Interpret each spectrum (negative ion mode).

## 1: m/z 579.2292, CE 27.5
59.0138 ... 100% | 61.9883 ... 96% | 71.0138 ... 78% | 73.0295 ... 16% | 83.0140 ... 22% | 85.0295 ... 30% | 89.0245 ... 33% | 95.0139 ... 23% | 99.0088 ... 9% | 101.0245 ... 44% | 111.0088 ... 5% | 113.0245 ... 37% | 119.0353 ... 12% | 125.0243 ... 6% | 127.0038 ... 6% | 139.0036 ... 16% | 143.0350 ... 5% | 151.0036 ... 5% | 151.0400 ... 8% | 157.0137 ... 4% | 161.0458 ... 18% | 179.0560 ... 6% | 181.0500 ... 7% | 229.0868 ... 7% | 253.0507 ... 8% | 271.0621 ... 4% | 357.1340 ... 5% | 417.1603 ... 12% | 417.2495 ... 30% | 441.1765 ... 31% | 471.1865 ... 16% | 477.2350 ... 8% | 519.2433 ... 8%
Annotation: Tentative composition C25H39O15-. Estimated probability 0.76.
Fragment ions: 477.2350 C22H37O11-; 441.1765 C21H29O10-; 417.2495 C21H37O8-; 271.0621 C15H11O5-; 253.0507 C15H9O4-; 229.0868 C14H13O3-; 179.0560 C6H11O6-; 161.0458 C6H9O5-; 157.0137 C6H5O5-; 151.0400 C8H7O3-; 143.0350 C6H7O4-; 127.0038 C5H3O4-; 125.0243 C6H5O3-; 119.0353 C4H7O4-; 113.0245 C5H5O3-; 111.0088 C5H3O3-; 101.0245 C4H5O3-; 99.0088 C4H3O3-; 95.0139 C5H3O2-; 89.0245 C3H5O3-; 85.0295 C4H5O2-; 83.0140 C4H3O2-; 73.0295 C3H5O2-; 71.0138 C3H3O2-; 59.0138 C2H3O2-

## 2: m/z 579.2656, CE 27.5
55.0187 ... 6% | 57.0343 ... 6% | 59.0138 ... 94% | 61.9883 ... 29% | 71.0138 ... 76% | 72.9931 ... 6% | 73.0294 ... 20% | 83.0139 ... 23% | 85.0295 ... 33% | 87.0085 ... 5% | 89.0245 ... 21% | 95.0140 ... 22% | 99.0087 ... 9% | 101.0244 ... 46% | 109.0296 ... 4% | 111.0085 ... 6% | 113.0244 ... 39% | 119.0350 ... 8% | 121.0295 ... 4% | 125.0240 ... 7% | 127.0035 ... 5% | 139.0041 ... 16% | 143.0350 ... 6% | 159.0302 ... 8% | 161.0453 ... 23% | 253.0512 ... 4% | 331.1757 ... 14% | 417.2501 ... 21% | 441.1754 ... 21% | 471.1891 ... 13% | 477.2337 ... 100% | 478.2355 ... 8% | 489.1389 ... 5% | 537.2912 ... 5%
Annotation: The ion is C26H43O14-. Estimated probability 0.99.
Fragment ions: 417.2501 C21H37O8-; 253.0512 C15H9O4-; 161.0453 C6H9O5-; 159.0302 C6H7O5-; 143.0350 C6H7O4-; 127.0035 C5H3O4-; 125.0240 C6H5O3-; 121.0295 C7H5O2-; 119.0350 C4H7O4-; 113.0244 C5H5O3-; 111.0085 C5H3O3-; 109.0296 C6H5O2-; 101.0244 C4H5O3-; 99.0087 C4H3O3-; 95.0140 C5H3O2-; 89.0245 C3H5O3-; 87.0085 C3H3O3-; 85.0295 C4H5O2-; 83.0139 C4H3O2-; 73.0294 C3H5O2-; 72.9931 C2HO3-; 71.0138 C3H3O2-; 59.0138 C2H3O2-; 57.0343 C3H5O-; 55.0187 C3H3O-

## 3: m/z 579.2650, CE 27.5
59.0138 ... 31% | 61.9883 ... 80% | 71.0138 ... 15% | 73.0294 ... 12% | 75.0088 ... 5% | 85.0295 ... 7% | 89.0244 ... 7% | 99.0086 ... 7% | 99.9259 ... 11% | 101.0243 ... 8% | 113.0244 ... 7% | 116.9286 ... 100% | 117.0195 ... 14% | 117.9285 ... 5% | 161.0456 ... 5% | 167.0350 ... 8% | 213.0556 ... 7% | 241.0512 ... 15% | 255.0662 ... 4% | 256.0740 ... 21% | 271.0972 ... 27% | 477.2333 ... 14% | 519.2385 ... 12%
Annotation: Small ions: 117.0195 C4H5O4-, 113.0244 C5H5O3-, 101.0243 C4H5O3-, 99.0086 C4H3O3-, 89.0244 C3H5O3-, 85.0295 C4H5O2-, 73.0294 C3H5O2-, 71.0138 C3H3O2-, 59.0138 C2H3O2-.

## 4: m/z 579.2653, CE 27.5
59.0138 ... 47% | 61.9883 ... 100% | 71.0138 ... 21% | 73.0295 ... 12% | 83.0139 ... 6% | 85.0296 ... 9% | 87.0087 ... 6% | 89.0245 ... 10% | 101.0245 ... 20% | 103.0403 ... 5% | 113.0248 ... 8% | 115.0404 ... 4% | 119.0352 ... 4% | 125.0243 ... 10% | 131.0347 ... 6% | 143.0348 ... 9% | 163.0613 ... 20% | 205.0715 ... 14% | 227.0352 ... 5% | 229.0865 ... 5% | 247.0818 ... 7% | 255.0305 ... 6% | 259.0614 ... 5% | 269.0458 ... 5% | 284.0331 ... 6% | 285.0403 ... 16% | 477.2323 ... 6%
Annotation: The ion is C26H43O14-. Estimated probability 0.99.
Fragment ions: 285.0403 C15H9O6-; 269.0458 C15H9O5-; 259.0614 C14H11O5-; 227.0352 C13H7O4-; 205.0715 C8H13O6-; 163.0613 C6H11O5-; 143.0348 C6H7O4-; 131.0347 C5H7O4-; 125.0243 C6H5O3-; 119.0352 C4H7O4-; 115.0404 C5H7O3-; 113.0248 C5H5O3-; 103.0403 C4H7O3-; 101.0245 C4H5O3-; 89.0245 C3H5O3-; 87.0087 C3H3O3-; 85.0296 C4H5O2-; 83.0139 C4H3O2-; 73.0295 C3H5O2-; 71.0138 C3H3O2-; 59.0138 C2H3O2-

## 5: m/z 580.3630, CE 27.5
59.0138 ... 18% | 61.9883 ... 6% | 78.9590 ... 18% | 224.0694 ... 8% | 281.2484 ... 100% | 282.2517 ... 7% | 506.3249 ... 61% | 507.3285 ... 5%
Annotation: A weak lead: LPC 18:1, C26H52NO7P, [M+CH3COO]-. Estimated probability 0.58.
Fragment ions: 506.3249 C25H49NO7P-; 281.2484 C18H33O2-; 224.0694 C7H15NO5P-; 78.9590 O3P-; 59.0138 C2H3O2-

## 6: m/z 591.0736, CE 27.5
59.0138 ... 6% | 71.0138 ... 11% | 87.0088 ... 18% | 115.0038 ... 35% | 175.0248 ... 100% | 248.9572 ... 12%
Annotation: Small ions: 115.0038 C4H3O4-, 87.0088 C3H3O3-, 71.0138 C3H3O2-, 59.0138 C2H3O2-.

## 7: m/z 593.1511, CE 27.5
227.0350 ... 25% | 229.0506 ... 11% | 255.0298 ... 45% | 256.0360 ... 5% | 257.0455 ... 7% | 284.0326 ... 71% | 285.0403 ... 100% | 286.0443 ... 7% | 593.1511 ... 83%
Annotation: Tentatively kaempferol-3-O-rutinoside, CC1OC(OCC2OC(Oc3c(-c4ccc(O)cc4)oc4cc(O)cc(O)c4c3=O)C(O)C(O)C2O)C(O)C(O)C1O or a related isomer (C27H30O15, [M-H]-). Likely class: Flavonoids. Estimated probability 0.67.
Ranked candidates for C27H30O15 [M-H]-: kaempferol-3-O-rutinoside, CC1OC(OCC2OC(Oc3c(-c4ccc(O)cc4)oc4cc(O)cc(O)c4c3=O)C(O)C(O)C2O)C(O)C(O)C1O 0.67; Kaempferol-3-O-glucoside-3''-rhamnoside, CC1OC(OC2C(O)C(CO)OC(Oc3c(-c4ccc(O)cc4)oc4cc(O)cc(O)c4c3=O)C2O)C(O)C(O)C1O 0.03; Kaempferol-7-O-neohesperidoside, CC1OC(OC2C(Oc3c(-c4ccc(O)cc4)oc4cc(O)cc(O)c4c3=O)OC(CO)C(O)C2O)C(O)C(O)C1O 0.03; none of these 0.27
Fragment ions: 593.1511 C27H29O15- precursor; 285.0403 C15H9O6-; 284.0326 C15H8O6-•; 257.0455 C14H9O5-; 229.0506 C13H9O4-; 227.0350 C13H7O4-

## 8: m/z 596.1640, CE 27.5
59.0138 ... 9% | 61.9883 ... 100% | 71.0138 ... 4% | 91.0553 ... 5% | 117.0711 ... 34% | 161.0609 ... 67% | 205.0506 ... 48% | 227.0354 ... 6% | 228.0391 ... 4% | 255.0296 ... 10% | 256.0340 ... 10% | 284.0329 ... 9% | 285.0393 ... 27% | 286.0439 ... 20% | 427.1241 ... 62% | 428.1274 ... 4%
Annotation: Small ions: 117.0711 C9H9-, 59.0138 C2H3O2-.

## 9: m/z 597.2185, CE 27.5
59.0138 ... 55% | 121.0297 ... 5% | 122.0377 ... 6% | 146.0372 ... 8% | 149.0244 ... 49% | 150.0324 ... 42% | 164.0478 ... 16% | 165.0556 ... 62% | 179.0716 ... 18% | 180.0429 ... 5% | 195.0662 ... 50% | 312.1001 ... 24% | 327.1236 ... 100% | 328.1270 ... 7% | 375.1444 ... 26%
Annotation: Tentatively Citrusin A, COc1cc(C=CCO)ccc1OC(CO)C(O)c1ccc(OC2OC(CO)C(O)C(O)C2O)c(OC)c1 or a related isomer (C26H34O12, [M+CH3COO]-). Likely class: Lignan glycosides. Estimated probability 0.53.
Ranked candidates for C26H34O12 [M+CH3COO]-: Citrusin A, COc1cc(C=CCO)ccc1OC(CO)C(O)c1ccc(OC2OC(CO)C(O)C(O)C2O)c(OC)c1 0.53; COc1ccc(C=CCO)cc1OC(CO)C(O)c1ccc(OC2OC(CO)C(O)C(O)C2O)c(OC)c1 0.08; COc1cc(C(O)C(CO)Oc2ccc(C=CCOC3OC(CO)C(O)C(O)C3O)cc2OC)ccc1O 0.03; none of these 0.36
Fragment ions: 327.1236 C19H19O5-; 195.0662 C10H11O4-; 179.0716 C10H11O3-; 165.0556 C9H9O3-; 164.0478 C9H8O3-•; 150.0324 C8H6O3-•; 149.0244 C8H5O3-; 121.0297 C7H5O2-; 59.0138 C2H3O2-

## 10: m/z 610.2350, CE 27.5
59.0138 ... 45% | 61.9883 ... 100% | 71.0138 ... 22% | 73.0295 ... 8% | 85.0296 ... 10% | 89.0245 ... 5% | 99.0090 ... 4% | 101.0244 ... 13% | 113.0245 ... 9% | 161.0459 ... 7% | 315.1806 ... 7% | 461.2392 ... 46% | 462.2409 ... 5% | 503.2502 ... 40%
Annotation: Small ions: 161.0459 C6H9O5-, 113.0245 C5H5O3-, 101.0244 C4H5O3-, 89.0245 C3H5O3-, 85.0296 C4H5O2-, 73.0295 C3H5O2-, 71.0138 C3H3O2-, 59.0138 C2H3O2-.

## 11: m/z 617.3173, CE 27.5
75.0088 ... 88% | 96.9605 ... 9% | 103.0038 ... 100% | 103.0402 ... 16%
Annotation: Formula candidates: C30H49O13- (69% of fragment height). Assuming C30H49O13-: fragment formulas: 103.0402 C4H7O3-, 103.0038 C3H3O4-, 75.0088 C2H3O3-.

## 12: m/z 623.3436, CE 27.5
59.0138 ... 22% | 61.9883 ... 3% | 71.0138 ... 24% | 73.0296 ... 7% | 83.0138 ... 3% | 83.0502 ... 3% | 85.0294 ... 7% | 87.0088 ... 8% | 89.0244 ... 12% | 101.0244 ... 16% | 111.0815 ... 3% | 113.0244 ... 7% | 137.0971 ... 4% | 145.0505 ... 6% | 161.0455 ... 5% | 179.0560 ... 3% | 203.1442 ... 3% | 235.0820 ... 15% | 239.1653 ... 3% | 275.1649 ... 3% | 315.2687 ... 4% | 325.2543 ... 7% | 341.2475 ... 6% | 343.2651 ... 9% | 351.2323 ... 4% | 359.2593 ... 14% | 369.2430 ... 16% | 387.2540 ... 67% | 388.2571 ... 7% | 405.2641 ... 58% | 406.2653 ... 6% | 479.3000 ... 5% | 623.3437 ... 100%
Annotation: Small ions: 137.0971 C9H13O-, 113.0244 C5H5O3-, 101.0244 C4H5O3-, 89.0244 C3H5O3-, 87.0088 C3H3O3-, 85.0294 C4H5O2-, 73.0296 C3H5O2-, 71.0138 C3H3O2-, 59.0138 C2H3O2-. Possible markers: 89.0244 (lactate).

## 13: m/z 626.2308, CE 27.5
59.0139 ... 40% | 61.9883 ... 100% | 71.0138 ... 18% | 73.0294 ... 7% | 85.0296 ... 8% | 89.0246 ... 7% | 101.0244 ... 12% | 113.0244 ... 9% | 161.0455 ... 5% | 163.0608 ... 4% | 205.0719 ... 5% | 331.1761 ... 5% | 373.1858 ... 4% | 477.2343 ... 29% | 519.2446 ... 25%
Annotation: Small ions: 113.0244 C5H5O3-, 101.0244 C4H5O3-, 89.0246 C3H5O3-, 85.0296 C4H5O2-, 73.0294 C3H5O2-, 71.0138 C3H3O2-, 59.0139 C2H3O2-.

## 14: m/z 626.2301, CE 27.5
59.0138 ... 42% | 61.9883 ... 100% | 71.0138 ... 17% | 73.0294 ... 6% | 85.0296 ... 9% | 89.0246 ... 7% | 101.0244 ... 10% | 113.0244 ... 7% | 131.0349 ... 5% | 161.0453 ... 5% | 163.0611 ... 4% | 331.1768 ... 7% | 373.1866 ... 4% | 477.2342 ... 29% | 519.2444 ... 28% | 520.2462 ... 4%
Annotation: Formula candidates: C25H40NO17- (90% of fragment height); C29H42NO10P2- (96% of fragment height). Assuming C25H40NO17-: peaks explained: 519.2444 C24H39O12-, 477.2342 C22H37O11-, 331.1768 C16H27O7-, 163.0611 C6H11O5-, 161.0453 C6H9O5-, 131.0349 C5H7O4-, 113.0244 C5H5O3-, 101.0244 C4H5O3-, 89.0246 C3H5O3-, 85.0296 C4H5O2-, 73.0294 C3H5O2-, 71.0138 C3H3O2-, 59.0138 C2H3O2-.

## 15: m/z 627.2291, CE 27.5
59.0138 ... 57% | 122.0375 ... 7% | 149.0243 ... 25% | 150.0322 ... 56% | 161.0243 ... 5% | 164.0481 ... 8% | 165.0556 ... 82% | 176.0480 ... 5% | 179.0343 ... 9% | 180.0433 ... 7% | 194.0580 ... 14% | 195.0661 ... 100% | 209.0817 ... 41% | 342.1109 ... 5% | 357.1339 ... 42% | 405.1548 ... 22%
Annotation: Tentatively Citrusin B, COc1cc(C(O)C(CO)Oc2c(OC)cc(C=CCO)cc2OC)ccc1OC1OC(CO)C(O)C(O)C1O or a related isomer (C27H36O13, [M+CH3COO]-). Likely class: Lignan glycosides. Estimated probability 0.52.
Ranked candidates for C27H36O13 [M+CH3COO]-: Citrusin B, COc1cc(C(O)C(CO)Oc2c(OC)cc(C=CCO)cc2OC)ccc1OC1OC(CO)C(O)C(O)C1O 0.38; none of these 0.62
Fragment ions: 209.0817 C11H13O4-; 195.0661 C10H11O4-; 194.0580 C10H10O4-•; 165.0556 C9H9O3-; 161.0243 C9H5O3-; 150.0322 C8H6O3-•; 149.0243 C8H5O3-; 59.0138 C2H3O2-

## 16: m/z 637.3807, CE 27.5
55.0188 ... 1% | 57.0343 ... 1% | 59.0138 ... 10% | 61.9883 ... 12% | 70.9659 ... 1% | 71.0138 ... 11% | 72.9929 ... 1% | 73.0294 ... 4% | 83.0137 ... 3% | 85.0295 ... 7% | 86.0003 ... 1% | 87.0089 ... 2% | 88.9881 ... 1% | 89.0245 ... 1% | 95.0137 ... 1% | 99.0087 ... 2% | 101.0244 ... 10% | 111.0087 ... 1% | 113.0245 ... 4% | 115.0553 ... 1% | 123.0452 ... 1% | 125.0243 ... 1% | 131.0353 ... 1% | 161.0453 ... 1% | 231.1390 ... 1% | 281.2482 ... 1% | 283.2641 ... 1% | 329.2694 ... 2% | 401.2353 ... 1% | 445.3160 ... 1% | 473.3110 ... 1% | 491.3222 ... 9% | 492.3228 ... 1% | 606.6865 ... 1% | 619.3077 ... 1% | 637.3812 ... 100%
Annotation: The ion is C31H57O13-. Estimated probability 0.99.
Fragment ions: 637.3812 C31H57O13- precursor; 283.2641 C18H35O2-; 231.1390 C15H19O2-; 161.0453 C6H9O5-; 131.0353 C5H7O4-; 125.0243 C6H5O3-; 123.0452 C7H7O2-; 115.0553 C9H7-; 113.0245 C5H5O3-; 111.0087 C5H3O3-; 101.0244 C4H5O3-; 99.0087 C4H3O3-; 95.0137 C5H3O2-; 89.0245 C3H5O3-; 88.9881 C2HO4-; 87.0089 C3H3O3-; 85.0295 C4H5O2-; 83.0137 C4H3O2-; 73.0294 C3H5O2-; 72.9929 C2HO3-; 71.0138 C3H3O2-; 59.0138 C2H3O2-; 57.0343 C3H5O-; 55.0188 C3H3O-

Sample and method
Species named by the depositors: Arundina graminifolia
Instrument: Q Exactive
Dataset: Reference metabolome of Arundina graminifolia, several tissues, redundant spectra removed
